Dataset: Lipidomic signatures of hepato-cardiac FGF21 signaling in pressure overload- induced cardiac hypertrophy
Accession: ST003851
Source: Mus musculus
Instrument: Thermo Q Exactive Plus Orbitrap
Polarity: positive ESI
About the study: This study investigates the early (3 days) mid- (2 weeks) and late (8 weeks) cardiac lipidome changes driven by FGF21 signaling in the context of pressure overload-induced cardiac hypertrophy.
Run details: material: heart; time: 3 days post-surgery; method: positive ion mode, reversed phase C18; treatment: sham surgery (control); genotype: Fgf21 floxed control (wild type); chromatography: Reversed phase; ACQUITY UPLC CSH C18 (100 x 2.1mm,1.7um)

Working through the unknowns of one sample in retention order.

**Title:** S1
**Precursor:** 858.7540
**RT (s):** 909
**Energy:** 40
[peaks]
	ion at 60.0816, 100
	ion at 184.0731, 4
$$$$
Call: Ion formula probably C54H100NO6+. This spectrum alone may not be enough to confirm it. Estimated probability 0.78.

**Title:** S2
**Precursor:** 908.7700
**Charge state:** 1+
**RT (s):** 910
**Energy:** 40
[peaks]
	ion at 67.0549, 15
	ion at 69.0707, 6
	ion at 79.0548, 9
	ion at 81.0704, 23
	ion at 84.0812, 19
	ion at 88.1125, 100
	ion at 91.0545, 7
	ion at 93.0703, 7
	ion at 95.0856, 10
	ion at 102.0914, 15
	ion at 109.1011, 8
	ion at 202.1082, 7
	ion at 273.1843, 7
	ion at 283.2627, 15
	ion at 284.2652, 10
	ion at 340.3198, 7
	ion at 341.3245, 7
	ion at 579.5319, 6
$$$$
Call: Ion formula probably C58H102NO6+. A better scan would help confirm this. Estimated probability 0.80.
Peak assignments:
283.2627 C18H35O2+
273.1843 C18H25O2+
202.1082 C9H16NO4+
109.1011 C8H13+
95.0856 C7H11+
93.0703 C7H9+
91.0545 C7H7+
81.0704 C6H9+
79.0548 C6H7+
69.0707 C5H9+
67.0549 C5H7+

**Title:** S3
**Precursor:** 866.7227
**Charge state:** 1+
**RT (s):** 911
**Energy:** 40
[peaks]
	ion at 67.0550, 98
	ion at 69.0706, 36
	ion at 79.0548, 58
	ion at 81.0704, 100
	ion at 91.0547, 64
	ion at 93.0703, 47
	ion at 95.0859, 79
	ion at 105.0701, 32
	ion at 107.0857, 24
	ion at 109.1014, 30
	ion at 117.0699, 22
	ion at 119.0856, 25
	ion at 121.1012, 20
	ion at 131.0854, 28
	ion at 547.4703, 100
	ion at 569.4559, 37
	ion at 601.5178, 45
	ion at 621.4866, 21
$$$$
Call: Ion formula probably C53H97NNaO6+. Another ion of the same compound would help confirm this. Estimated probability 0.85.
Peak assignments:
621.4866 C39H66NaO4+
547.4703 C33H64NaO4+
131.0854 C10H11+
121.1012 C9H13+
119.0856 C9H11+
117.0699 C9H9+
109.1014 C8H13+
107.0857 C8H11+
105.0701 C8H9+
95.0859 C7H11+
93.0703 C7H9+
91.0547 C7H7+
81.0704 C6H9+
79.0548 C6H7+
69.0706 C5H9+
67.0550 C5H7+
